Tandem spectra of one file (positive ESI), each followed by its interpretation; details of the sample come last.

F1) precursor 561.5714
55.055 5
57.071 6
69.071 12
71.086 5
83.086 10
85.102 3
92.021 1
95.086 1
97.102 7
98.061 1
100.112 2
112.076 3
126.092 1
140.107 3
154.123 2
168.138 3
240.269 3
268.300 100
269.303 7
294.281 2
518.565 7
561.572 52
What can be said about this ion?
Ion formula probably C37H73N2O+. Observed at 17.6 min.

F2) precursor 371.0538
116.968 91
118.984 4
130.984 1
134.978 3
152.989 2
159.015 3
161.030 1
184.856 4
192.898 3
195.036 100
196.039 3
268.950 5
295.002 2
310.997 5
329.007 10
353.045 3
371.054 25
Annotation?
Likely metal adduct ion. Observed at 17.6 min.

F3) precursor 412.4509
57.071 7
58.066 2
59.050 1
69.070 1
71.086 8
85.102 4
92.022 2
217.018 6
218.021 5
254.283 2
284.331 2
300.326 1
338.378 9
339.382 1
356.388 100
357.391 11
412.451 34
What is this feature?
Ion formula C27H58NO+; adduct and structure open. Observed at 17.6 min.

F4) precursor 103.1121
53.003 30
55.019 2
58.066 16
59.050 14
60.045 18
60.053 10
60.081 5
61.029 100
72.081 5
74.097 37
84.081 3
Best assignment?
Low-mass fragments fit 74.097 C4H12N+, 72.081 C4H10N+, 60.081 C3H10N+, 59.050 C3H7O+, 58.066 C3H8N+. Formula: undetermined. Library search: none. Observed at 17.7 min.

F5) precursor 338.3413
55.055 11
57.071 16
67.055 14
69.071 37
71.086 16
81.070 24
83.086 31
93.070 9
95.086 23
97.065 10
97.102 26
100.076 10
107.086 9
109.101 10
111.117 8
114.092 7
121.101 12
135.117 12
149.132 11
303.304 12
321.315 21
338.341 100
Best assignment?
A weak lead: FA 22:1 amide, C22H43NO, [M+H]+. Observed at 17.7 min.
Peak formulas, by exact mass: 55.055 C4H7+ | 57.071 C4H9+ | 67.055 C5H7+ | 69.071 C5H9+ | 71.086 C5H11+ | 81.070 C6H9+ | 83.086 C6H11+ | 93.070 C7H9+ | 95.086 C7H11+ | 97.065 C6H9O+ | 97.102 C7H13+ | 100.076 C5H10NO+ | 107.086 C8H11+ | 109.101 C8H13+ | 111.117 C8H15+ | 114.092 C6H12NO+ | 121.101 C9H13+ | 135.117 C10H15+ | 149.132 C11H17+ | 338.341 C22H44NO+ (precursor)

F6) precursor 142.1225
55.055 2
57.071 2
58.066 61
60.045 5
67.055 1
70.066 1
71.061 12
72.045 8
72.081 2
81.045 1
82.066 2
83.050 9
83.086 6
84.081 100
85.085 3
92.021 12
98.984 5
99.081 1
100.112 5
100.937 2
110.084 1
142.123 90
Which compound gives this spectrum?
C8H16NO+; most likely C8H15NO as [M+H]+. No structure assigned. Observed at 17.7 min.
Peak formulas, by exact mass: 58.066 C3H8N+ (loss of C5H8O) | 60.045 C2H6NO+ (loss of C6H10) | 72.045 C3H6NO+ (loss of C5H10) | 83.050 C5H7O+ (loss of C3H9N) | 83.086 C6H11+ (loss of C2H5NO) | 84.081 C5H10N+ (loss of C3H6O) | 100.112 C6H14N+ (loss of C2H2O) | 142.123 C8H16NO+ (precursor)

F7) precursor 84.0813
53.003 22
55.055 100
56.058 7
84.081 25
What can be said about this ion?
Ion formula probably C5H10N+. Observed at 17.7 min.
Peak formulas, by exact mass: 55.055 C4H7+ (loss of CH3N) | 84.081 C5H10N+ (precursor)

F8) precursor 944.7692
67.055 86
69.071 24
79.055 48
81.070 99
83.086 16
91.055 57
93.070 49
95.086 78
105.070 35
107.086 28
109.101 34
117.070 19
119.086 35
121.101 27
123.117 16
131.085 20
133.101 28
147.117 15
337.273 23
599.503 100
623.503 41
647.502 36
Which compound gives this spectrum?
Ion formula probably C59H103NNaO6+. Another ion of the same compound would help confirm this. Observed at 17.7 min.
Peak formulas, by exact mass: 67.055 C5H7+ | 69.071 C5H9+ | 79.055 C6H7+ | 81.070 C6H9+ | 83.086 C6H11+ | 91.055 C7H7+ | 93.070 C7H9+ | 95.086 C7H11+ | 105.070 C8H9+ | 107.086 C8H11+ | 109.101 C8H13+ | 117.070 C9H9+ | 119.086 C9H11+ | 121.101 C9H13+ | 123.117 C9H15+ | 131.085 C10H11+ | 133.101 C10H13+ | 147.117 C11H15+ | 599.503 C37H68NaO4+ | 623.503 C39H68NaO4+ | 647.502 C41H68NaO4+

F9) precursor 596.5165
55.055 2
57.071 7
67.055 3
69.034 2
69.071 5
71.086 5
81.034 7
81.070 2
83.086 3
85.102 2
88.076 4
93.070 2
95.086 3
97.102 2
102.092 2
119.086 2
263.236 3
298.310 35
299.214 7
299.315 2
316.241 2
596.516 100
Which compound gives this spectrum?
Low-mass fragments fit 102.092 C5H12NO+, 97.102 C7H13+, 95.086 C7H11+, 88.076 C4H10NO+, 85.102 C6H13+, 83.086 C6H11+, 81.070 C6H9+, 81.034 C5H5O+, 71.086 C5H11+, 69.071 C5H9+, 69.034 C4H5O+, 67.055 C5H7+. Formula: undetermined. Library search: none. Observed at 17.7 min.

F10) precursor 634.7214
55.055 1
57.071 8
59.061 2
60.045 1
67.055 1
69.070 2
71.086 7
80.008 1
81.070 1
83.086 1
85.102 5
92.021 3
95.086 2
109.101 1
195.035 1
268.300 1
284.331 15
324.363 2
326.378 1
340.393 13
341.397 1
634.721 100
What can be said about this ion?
C44H92N+; most likely C44H92N as [M]+. No structure assigned. Observed at 17.7 min.

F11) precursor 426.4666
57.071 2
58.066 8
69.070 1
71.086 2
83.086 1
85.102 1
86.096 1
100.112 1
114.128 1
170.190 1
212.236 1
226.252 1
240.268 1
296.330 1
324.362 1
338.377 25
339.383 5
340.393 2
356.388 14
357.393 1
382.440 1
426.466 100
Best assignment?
Ion formula C28H60NO+; adduct and structure open. Observed at 17.8 min.

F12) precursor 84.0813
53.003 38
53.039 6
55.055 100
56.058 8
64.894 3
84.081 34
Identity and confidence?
Ion formula probably C5H10N+. Observed at 17.8 min.
Peak formulas, by exact mass: 53.039 C4H5+ (loss of CH5N) | 55.055 C4H7+ (loss of CH3N) | 84.081 C5H10N+ (precursor)

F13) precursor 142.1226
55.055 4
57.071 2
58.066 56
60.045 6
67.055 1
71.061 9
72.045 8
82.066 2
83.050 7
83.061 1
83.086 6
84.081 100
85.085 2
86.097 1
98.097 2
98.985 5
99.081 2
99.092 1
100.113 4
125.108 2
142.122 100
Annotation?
C8H16NO+; most likely C8H15NO as [M+H]+. No structure assigned. Observed at 17.9 min.
Peak formulas, by exact mass: 55.055 C4H7+ (loss of C4H9NO) | 58.066 C3H8N+ (loss of C5H8O) | 60.045 C2H6NO+ (loss of C6H10) | 72.045 C3H6NO+ (loss of C5H10) | 83.050 C5H7O+ (loss of C3H9N) | 83.086 C6H11+ (loss of C2H5NO) | 84.081 C5H10N+ (loss of C3H6O) | 142.122 C8H16NO+ (precursor)

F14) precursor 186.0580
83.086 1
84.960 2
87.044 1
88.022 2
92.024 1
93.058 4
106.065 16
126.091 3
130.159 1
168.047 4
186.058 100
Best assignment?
Ion formula probably C8H12NO2S+. Observed at 17.9 min.
Peak formulas, by exact mass: 88.022 C3H6NS+ (loss of C5H6O2) | 93.058 C6H7N+• | 106.065 C7H8N+ (loss of CH4O2S) | 126.091 C7H12NO+ (loss of COS) | 168.047 C8H10NOS+ (loss of H2O) | 186.058 C8H12NO2S+ (precursor)

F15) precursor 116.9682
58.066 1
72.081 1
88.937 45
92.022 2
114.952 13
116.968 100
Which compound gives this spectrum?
Likely inorganic or metal-containing ion. Observed at 17.9 min.

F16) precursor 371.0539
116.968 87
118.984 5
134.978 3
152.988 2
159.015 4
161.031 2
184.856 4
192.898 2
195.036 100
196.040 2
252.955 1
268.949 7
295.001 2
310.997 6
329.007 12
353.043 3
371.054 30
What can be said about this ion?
Likely metal adduct ion. Observed at 17.9 min.

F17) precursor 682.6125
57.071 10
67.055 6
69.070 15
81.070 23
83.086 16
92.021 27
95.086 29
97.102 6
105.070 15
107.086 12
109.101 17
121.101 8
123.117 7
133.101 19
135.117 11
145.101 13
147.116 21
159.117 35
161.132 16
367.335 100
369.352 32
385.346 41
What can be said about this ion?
Ion formula C45H80NO3+; adduct and structure open. Class: Steroids and steroid derivatives. Observed at 17.9 min.
Peak formulas, by exact mass: 57.071 C4H9+ | 67.055 C5H7+ | 69.070 C5H9+ | 81.070 C6H9+ | 83.086 C6H11+ | 95.086 C7H11+ | 97.102 C7H13+ | 105.070 C8H9+ | 107.086 C8H11+ | 109.101 C8H13+ | 121.101 C9H13+ | 123.117 C9H15+ | 133.101 C10H13+ | 135.117 C10H15+ | 145.101 C11H13+ | 147.116 C11H15+ | 159.117 C12H15+ | 161.132 C12H17+ | 369.352 C27H45+ | 385.346 C27H45O+

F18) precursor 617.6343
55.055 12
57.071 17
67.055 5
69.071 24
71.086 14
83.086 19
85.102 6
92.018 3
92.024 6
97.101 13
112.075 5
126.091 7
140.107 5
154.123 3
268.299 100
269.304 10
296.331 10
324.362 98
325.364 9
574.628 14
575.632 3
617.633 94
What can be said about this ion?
Ion formula probably C41H81N2O+. Observed at 17.9 min.

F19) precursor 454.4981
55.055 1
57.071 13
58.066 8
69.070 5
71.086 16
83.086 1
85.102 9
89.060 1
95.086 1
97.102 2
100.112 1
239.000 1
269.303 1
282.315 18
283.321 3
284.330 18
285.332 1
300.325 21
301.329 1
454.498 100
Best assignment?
Ion formula C30H64NO+; adduct and structure open. Observed at 17.9 min.

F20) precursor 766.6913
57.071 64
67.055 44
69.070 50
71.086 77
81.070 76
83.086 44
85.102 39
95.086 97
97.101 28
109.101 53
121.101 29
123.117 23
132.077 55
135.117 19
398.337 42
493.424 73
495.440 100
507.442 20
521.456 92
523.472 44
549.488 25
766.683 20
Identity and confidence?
Ion formula C47H92NO6+; adduct and structure open. Class: Glycerolipids. Observed at 17.9 min.
Peak formulas, by exact mass: 57.071 C4H9+ | 67.055 C5H7+ | 69.070 C5H9+ | 71.086 C5H11+ | 81.070 C6H9+ | 83.086 C6H11+ | 85.102 C6H13+ | 95.086 C7H11+ | 97.101 C7H13+ | 109.101 C8H13+ | 121.101 C9H13+ | 123.117 C9H15+ | 135.117 C10H15+ | 507.442 C32H59O4+ | 523.472 C33H63O4+ | 549.488 C35H65O4+

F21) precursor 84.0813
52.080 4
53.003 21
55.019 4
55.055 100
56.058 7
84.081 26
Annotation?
Ion formula probably C5H10N+. Observed at 18.0 min.
Peak formulas, by exact mass: 55.055 C4H7+ (loss of CH3N) | 84.081 C5H10N+ (precursor)

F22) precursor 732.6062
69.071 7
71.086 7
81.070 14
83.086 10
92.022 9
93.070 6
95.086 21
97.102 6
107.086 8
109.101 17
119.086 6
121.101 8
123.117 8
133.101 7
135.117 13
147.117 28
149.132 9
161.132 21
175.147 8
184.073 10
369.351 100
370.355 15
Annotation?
Low-mass fragments fit 149.132 C11H17+, 147.117 C11H15+, 133.101 C10H13+, 123.117 C9H15+, 121.101 C9H13+, 119.086 C9H11+, 109.101 C8H13+, 107.086 C8H11+, 97.102 C7H13+, 95.086 C7H11+, 93.070 C7H9+, 83.086 C6H11+, 81.070 C6H9+, 71.086 C5H11+, 69.071 C5H9+. Formula: undetermined. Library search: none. Observed at 18.0 min.

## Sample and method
Organism: Homo sapiens
Acquired on: Q-Exactive MS
Study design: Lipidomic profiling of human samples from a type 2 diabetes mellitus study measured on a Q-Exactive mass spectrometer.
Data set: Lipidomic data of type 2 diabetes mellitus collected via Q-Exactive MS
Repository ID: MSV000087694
